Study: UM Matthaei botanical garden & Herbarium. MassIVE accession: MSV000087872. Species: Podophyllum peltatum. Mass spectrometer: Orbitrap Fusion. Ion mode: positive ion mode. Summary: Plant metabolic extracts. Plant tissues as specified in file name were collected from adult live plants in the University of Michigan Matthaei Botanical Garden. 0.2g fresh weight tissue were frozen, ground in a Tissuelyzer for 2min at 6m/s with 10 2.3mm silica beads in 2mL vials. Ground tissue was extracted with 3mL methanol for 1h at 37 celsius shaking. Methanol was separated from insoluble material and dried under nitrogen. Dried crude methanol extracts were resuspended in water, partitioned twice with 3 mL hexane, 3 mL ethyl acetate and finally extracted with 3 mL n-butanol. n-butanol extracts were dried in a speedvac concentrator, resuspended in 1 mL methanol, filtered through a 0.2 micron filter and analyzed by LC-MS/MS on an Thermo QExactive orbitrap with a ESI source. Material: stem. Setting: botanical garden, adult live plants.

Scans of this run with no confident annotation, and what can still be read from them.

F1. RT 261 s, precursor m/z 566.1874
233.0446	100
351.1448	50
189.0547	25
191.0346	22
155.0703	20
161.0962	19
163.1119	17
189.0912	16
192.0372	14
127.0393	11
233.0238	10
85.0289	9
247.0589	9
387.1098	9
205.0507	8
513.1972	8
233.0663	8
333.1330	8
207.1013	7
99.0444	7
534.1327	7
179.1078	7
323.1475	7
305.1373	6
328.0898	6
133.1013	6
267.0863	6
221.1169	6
Ion formula probably C26H32NO13+. Estimated probability 0.63.
Structure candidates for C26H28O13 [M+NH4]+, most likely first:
- COc1cc(C2Oc3c(ccc4ccc(=O)oc34)OC2CO)cc(OC)c1OC1OC(CO)C(O)C(O)C1O, p=0.20
- not listed, p=0.80
Annotated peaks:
- 351.1448 C18H23O7+
- 333.1330 C18H21O6+
- 305.1373 C17H21O5+
- 267.0863 C13H15O6+
- 233.0663 C9H13O7+
- 233.0446 C12H9O5+
- 221.1169 C13H17O3+
- 207.1013 C12H15O3+
- 205.0507 C11H9O4+
- 191.0346 C10H7O4+
- 189.0912 C12H13O2+
- 189.0547 C11H9O3+
- 179.1078 C11H15O2+
- 163.1119 C11H15O+
- 161.0962 C11H13O+
- 155.0703 C8H11O3+
- 133.1013 C10H13+
- 127.0393 C6H7O3+
- 99.0444 C5H7O2+
- 85.0289 C4H5O2+

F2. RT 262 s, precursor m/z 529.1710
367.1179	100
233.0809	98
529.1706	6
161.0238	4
Ion formula probably C27H29O11+. Estimated probability 0.64.
Annotated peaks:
- 529.1706 C27H29O11+ (precursor)
- 367.1179 C21H19O6+ (loss of C6H10O5)
- 233.0809 C13H13O4+
- 161.0238 C9H5O3+

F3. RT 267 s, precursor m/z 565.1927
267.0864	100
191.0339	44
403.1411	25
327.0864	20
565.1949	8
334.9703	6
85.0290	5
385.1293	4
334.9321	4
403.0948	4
C27H33O13+; most likely C27H32O13 as [M+H]+. No structure assigned. This scan alone may not settle the call. Estimated probability 0.72.
Annotated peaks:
- 565.1949 C27H33O13+ (precursor)
- 403.1411 C21H23O8+ (loss of C6H10O5)
- 385.1293 C21H21O7+ (loss of C6H12O6)
- 327.0864 C18H15O6+
- 267.0864 C13H15O6+
- 191.0339 C10H7O4+
- 85.0290 C4H5O2+

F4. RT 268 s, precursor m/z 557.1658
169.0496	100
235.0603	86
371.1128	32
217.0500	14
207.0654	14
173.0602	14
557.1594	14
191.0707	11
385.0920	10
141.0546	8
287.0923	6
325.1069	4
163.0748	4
C28H29O12+; most likely C28H28O12 as [M+H]+. No structure assigned. Estimated probability 0.81.
Annotated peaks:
- 557.1594 C28H29O12+ (precursor)
- 385.0920 C20H17O8+ (loss of C8H12O4)
- 371.1128 C20H19O7+ (loss of C8H10O5)
- 325.1069 C19H17O5+
- 287.0923 C16H15O5+
- 235.0603 C12H11O5+
- 217.0500 C12H9O4+
- 207.0654 C11H11O4+
- 191.0707 C11H11O3+
- 173.0602 C11H9O2+
- 169.0496 C8H9O4+
- 163.0748 C10H11O2+
- 141.0546 C7H9O3+

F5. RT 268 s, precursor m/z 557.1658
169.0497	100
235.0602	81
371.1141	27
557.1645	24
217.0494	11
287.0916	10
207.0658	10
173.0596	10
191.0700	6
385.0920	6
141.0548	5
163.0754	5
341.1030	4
C28H29O12+; most likely C28H28O12 as [M+H]+. No structure assigned. Estimated probability 0.81.
Annotated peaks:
- 557.1645 C28H29O12+ (precursor)
- 385.0920 C20H17O8+ (loss of C8H12O4)
- 371.1141 C20H19O7+ (loss of C8H10O5)
- 341.1030 C19H17O6+
- 287.0916 C16H15O5+
- 235.0602 C12H11O5+
- 217.0494 C12H9O4+
- 207.0658 C11H11O4+
- 191.0700 C11H11O3+
- 173.0596 C11H9O2+
- 169.0497 C8H9O4+
- 163.0754 C10H11O2+
- 141.0548 C7H9O3+

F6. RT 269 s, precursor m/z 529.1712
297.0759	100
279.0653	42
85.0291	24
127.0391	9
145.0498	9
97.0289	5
Ion formula probably C25H30NaO11+. This ion alone may not settle the call. Estimated probability 0.70.
Annotated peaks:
- 297.0759 C17H13O5+
- 279.0653 C17H11O4+
- 145.0498 C6H9O4+
- 127.0391 C6H7O3+
- 97.0289 C5H5O2+
- 85.0291 C4H5O2+

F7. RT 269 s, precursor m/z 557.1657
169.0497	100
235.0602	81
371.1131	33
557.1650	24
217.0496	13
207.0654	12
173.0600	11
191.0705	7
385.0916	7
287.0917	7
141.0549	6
C28H29O12+; most likely C28H28O12 as [M+H]+. No structure assigned. Estimated probability 0.81.
Annotated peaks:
- 557.1650 C28H29O12+ (precursor)
- 385.0916 C20H17O8+ (loss of C8H12O4)
- 371.1131 C20H19O7+ (loss of C8H10O5)
- 287.0917 C16H15O5+
- 235.0602 C12H11O5+
- 217.0496 C12H9O4+
- 207.0654 C11H11O4+
- 191.0705 C11H11O3+
- 173.0600 C11H9O2+
- 169.0497 C8H9O4+
- 141.0549 C7H9O3+

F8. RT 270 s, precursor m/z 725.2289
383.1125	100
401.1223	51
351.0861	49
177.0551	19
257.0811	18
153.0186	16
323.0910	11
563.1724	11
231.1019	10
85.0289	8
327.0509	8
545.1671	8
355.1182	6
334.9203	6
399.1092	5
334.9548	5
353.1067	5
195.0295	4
C33H41O18+; most likely C33H40O18 as [M+H]+. No structure assigned. Estimated probability 0.73.
Annotated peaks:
- 545.1671 C27H29O12+ (loss of C6H12O6)
- 401.1223 C21H21O8+
- 399.1092 C21H19O8+
- 383.1125 C21H19O7+
- 355.1182 C20H19O6+
- 353.1067 C13H21O11+
- 351.0861 C20H15O6+
- 327.0509 C17H11O7+
- 323.0910 C19H15O5+
- 257.0811 C15H13O4+
- 231.1019 C14H15O3+
- 195.0295 C9H7O5+
- 177.0551 C10H9O3+
- 153.0186 C7H5O4+
- 85.0289 C4H5O2+

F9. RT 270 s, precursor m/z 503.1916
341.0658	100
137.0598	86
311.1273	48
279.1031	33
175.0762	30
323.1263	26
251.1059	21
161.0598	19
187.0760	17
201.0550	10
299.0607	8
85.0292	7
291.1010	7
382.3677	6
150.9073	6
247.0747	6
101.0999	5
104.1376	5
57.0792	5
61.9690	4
[M+H-H2O]+ of C26H32O11; probably Dehydrodiconiferyl alcohol 4-O-beta-D-glucopyranoside, COc1cc(C2Oc3c(OC)cc(C=CCO)cc3C2CO)ccc1OC1OC(CO)C(O)C(O)C1O or a near isomer. Estimated probability 0.77.
Structure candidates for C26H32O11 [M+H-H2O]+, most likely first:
- Dehydrodiconiferyl alcohol 4-O-beta-D-glucopyranoside, COc1cc(C2Oc3c(OC)cc(C=CCO)cc3C2CO)ccc1OC1OC(CO)C(O)C(O)C1O, p=0.17
- not listed, p=0.83
Annotated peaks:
- 341.0658 C18H13O7+ (loss of C8H18O3)
- 311.1273 C19H19O4+ (loss of C7H12O6)
- 291.1010 C19H15O3+
- 279.1031 C18H15O3+
- 251.1059 C17H15O2+
- 247.0747 C17H11O2+
- 201.0550 C12H9O3+
- 187.0760 C12H11O2+
- 175.0762 C11H11O2+
- 161.0598 C10H9O2+
- 137.0598 C8H9O2+
- 85.0292 C4H5O2+

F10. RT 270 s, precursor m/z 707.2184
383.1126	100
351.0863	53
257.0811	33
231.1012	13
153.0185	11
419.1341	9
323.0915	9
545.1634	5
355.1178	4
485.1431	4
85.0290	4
C33H39O17+; most likely C33H38O17 as [M+H]+. No structure assigned. Estimated probability 0.79.
Annotated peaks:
- 545.1634 C27H29O12+ (loss of C6H10O5)
- 485.1431 C25H25O10+
- 419.1341 C21H23O9+
- 383.1126 C21H19O7+
- 355.1178 C20H19O6+
- 351.0863 C20H15O6+
- 323.0915 C19H15O5+
- 257.0811 C15H13O4+
- 231.1012 C14H15O3+
- 153.0185 C7H5O4+
- 85.0290 C4H5O2+

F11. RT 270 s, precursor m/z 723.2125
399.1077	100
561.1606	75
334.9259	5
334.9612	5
Ion formula probably C33H39O18+. Estimated probability 0.51.
Annotated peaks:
- 561.1606 C27H29O13+ (loss of C6H10O5)
- 399.1077 C21H19O8+

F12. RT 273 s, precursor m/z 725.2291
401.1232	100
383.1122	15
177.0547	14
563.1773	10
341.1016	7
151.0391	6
C33H41O18+; most likely C33H40O18 as [M+H]+. No structure assigned. Estimated probability 0.87.
Annotated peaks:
- 563.1773 C27H31O13+ (loss of C6H10O5)
- 401.1232 C21H21O8+
- 383.1122 C21H19O7+
- 341.1016 C19H17O6+
- 177.0547 C10H9O3+
- 151.0391 C8H7O3+

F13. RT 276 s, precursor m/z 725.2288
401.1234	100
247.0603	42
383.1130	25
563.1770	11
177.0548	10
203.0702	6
C33H41O18+; most likely C33H40O18 as [M+H]+. No structure assigned. Estimated probability 0.83.
Structure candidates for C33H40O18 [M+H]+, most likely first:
- sinolignan B, COc1cc(C2c3cc4c(cc3C(OC3OC(COC5OC(CO)C(O)C(O)C5O)C(O)C(O)C3O)C3COC(=O)C23)OCO4)cc(OC)c1O, p=0.05
- COc1cc(C2c3cc4c(c(OC5OC(COC6OC(CO)C(O)C(O)C6O)C(O)C(O)C5O)c3CC3COC(=O)C32)OCO4)cc(OC)c1O (in silico), p=0.03
- COc1cc(C2c3cc4c(c(OC5OC(CO)C(O)C(O)C5O)c3CC3COC(=O)C32)OCO4)cc(OC)c1OC1OC(CO)C(O)C(O)C1O (in silico), p=0.03
- not listed, p=0.89
Annotated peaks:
- 563.1770 C27H31O13+ (loss of C6H10O5)
- 401.1234 C21H21O8+
- 383.1130 C21H19O7+
- 247.0603 C13H11O5+
- 203.0702 C12H11O3+
- 177.0548 C10H9O3+

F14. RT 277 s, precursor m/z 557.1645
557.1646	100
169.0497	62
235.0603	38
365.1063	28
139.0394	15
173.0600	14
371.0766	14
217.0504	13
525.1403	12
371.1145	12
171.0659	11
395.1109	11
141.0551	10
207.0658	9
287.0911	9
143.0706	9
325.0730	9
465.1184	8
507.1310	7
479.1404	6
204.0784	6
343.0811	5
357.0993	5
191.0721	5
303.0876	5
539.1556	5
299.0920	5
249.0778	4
C26H30NaO12+; most likely C26H30O12 as [M+Na]+. No structure assigned. This ion alone may not settle the call. Estimated probability 0.90.
Annotated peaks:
- 557.1646 C26H30NaO12+ (precursor)
- 539.1556 C26H28NaO11+ (loss of H2O)
- 395.1109 C20H20NaO7+ (loss of C6H10O5)
- 371.0766 C19H15O8+ (loss of C7H15NaO4)
- 357.0993 C10H22NaO12+
- 343.0811 C18H15O7+
- 325.0730 C9H18NaO11+
- 303.0876 C16H15O6+
- 299.0920 C17H15O5+
- 287.0911 C16H15O5+
- 235.0603 C12H11O5+
- 217.0504 C12H9O4+
- 207.0658 C11H11O4+
- 173.0600 C11H9O2+
- 171.0659 C8H11O4+
- 169.0497 C8H9O4+
- 143.0706 C7H11O3+
- 141.0551 C7H9O3+
- 139.0394 C7H7O3+

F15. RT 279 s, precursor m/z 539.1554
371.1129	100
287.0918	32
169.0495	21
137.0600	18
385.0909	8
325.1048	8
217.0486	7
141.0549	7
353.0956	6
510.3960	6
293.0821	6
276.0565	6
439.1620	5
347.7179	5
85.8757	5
Ion formula probably C28H27O11+. This ion alone may not settle the call. Estimated probability 0.77.
Annotated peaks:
- 385.0909 C20H17O8+ (loss of C8H10O3)
- 371.1129 C20H19O7+ (loss of C8H8O4)
- 293.0821 C18H13O4+
- 287.0918 C16H15O5+
- 217.0486 C12H9O4+
- 169.0495 C8H9O4+
- 141.0549 C7H9O3+
- 137.0600 C8H9O2+
